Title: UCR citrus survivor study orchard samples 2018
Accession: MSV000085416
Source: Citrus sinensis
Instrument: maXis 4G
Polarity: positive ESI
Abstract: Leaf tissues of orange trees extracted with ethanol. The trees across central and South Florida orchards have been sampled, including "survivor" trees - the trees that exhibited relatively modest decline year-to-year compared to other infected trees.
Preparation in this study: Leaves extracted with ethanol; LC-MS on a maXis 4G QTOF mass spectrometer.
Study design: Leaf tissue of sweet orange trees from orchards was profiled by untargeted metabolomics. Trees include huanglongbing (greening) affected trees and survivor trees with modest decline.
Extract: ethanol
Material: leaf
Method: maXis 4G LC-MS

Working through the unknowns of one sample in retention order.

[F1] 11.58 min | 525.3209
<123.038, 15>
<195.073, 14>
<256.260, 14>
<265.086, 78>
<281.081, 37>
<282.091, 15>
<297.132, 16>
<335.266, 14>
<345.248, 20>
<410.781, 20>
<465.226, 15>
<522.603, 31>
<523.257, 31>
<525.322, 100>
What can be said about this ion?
Best ion formula, uncertain: C32H45O6+. Some main peaks are unassigned, so the spectrum may be mixed.

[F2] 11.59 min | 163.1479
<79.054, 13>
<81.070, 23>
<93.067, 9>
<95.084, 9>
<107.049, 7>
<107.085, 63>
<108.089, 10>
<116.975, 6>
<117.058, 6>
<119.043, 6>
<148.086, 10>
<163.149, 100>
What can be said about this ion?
Precursor loses C4H8 to 107.085, C5H8 to 95.084. Best ion formula, uncertain: C12H19+. This scan alone may not settle the call.

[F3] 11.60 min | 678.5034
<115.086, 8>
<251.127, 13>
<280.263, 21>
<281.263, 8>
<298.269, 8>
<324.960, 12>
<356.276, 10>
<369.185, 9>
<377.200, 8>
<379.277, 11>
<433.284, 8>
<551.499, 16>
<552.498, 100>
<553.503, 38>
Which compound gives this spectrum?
Best ion formula, uncertain: C36H73NO8P+. This scan alone may not settle the call.

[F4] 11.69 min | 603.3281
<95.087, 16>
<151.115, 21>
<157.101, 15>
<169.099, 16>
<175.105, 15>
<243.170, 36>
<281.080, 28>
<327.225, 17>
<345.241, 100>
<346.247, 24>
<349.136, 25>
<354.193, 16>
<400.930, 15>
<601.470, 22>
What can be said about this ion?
By mass alone: 157.101 C12H13+. No confident formula. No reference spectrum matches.

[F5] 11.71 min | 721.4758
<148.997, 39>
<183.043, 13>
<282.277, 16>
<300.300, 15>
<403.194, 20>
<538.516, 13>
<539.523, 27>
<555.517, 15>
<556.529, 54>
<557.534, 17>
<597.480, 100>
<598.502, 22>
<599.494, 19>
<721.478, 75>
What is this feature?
Best ion formula, uncertain: C39H71NaO8P+. This scan alone may not settle the call.

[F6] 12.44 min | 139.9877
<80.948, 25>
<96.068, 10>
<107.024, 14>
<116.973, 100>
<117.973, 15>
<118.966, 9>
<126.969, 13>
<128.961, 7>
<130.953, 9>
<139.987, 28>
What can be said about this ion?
Likely inorganic or metal-containing ion. This scan alone may not settle the call.

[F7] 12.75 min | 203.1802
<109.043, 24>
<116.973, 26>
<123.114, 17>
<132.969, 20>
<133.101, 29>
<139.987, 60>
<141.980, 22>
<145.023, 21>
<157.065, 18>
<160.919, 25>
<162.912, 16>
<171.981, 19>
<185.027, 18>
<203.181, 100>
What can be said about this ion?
Best ion formula, uncertain: C15H23+. This scan alone may not settle the call. Some main peaks are unassigned, so the spectrum may be mixed.

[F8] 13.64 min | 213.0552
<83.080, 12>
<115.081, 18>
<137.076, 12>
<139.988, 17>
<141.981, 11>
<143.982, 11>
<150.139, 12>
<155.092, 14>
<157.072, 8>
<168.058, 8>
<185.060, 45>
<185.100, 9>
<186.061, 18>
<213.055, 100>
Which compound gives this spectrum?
Precursor loses CO to 185.060. Best ion formula, uncertain: C13H9O3+. This scan alone may not settle the call.

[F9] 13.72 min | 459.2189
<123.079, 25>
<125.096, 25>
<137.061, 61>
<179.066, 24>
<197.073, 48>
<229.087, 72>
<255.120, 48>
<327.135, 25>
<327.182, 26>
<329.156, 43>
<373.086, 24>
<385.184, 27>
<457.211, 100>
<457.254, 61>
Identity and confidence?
By mass alone: 125.096 C8H13O+. No confident formula. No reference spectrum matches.

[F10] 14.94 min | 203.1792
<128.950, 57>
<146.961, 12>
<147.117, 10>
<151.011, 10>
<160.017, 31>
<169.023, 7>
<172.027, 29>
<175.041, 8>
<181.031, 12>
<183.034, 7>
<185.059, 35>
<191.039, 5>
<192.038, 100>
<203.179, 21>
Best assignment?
Best ion formula, uncertain: C15H23+. Another ion of the same compound would help confirm this. Some main peaks are unassigned, so the spectrum may be mixed.

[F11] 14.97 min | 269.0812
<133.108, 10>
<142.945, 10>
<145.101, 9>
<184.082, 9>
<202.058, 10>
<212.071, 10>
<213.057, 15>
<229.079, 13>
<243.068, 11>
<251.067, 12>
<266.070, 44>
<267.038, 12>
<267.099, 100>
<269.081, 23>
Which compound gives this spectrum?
Best ion formula, uncertain: C16H13O4+. Some main peaks are unassigned, so the spectrum may be mixed.

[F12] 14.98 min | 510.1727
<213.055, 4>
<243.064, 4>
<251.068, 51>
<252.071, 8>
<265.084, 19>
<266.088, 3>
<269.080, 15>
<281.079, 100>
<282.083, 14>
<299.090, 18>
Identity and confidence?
Ranked ion formulas (unconfirmed): C22H28N3O11+ (score 0.18, explains 98%). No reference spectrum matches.

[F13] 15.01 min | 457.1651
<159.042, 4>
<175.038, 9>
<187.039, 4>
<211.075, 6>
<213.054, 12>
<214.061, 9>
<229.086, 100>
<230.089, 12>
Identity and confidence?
Best ion formula, uncertain: C28H25O6+. Another ion of the same compound would help confirm this.

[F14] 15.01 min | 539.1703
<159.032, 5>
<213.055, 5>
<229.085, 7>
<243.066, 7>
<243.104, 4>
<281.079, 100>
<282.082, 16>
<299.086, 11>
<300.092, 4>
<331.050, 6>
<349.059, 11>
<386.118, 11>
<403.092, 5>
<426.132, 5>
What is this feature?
Composition C30H28NaO8+; not identified further. This scan alone may not settle the call.
